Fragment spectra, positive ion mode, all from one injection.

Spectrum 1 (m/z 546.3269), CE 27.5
67.0550(47.4) C5H7+; 79.0549(53.1) C6H7+; 81.0706(100.0) C6H9+; 91.0548(58.4) C7H7+; 93.0704(47.2) C7H9+; 163.1117(49.0) C11H15O+;
267.1581(69.9); 283.1539(66.4) C15H23O5+; 301.1654(58.3) C15H25O6+; 511.2871(54.5)
Interpretation: Ion formula probably C27H48NO10+. Confidence 0.74.

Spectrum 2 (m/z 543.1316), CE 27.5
69.9429(2.1); 69.9468(2.1); 200.0582(2.1); 217.0663(1.6); 218.0666(2.4); 219.0641(1.7);
260.0788(2.5); 363.0700(3.6) C15H16NaO9+; 381.0790(24.3) C15H18NaO10+; 543.1318(100.0) precursor
Interpretation: Ion formula probably C21H28NaO15+. Confidence 0.85.

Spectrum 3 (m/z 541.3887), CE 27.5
67.0550(76.0) C5H7+; 79.0549(100.0) C6H7+; 81.0706(65.4) C6H9+; 91.0548(65.6) C7H7+; 93.0704(84.1) C7H9+; 95.0861(45.6) C7H11+;
105.0703(42.2) C8H9+; 119.0857(30.6) C9H11+; 147.1167(34.7) C11H15+; 541.3902(71.2) precursor
Interpretation: Ion formula probably C34H53O5+.

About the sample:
Species named by the depositors: Sesbania cannabina
Mass spectrometer: Q Exactive
Title: Reference metabolome of Sesbania cannabina, several tissues, redundant spectra removed
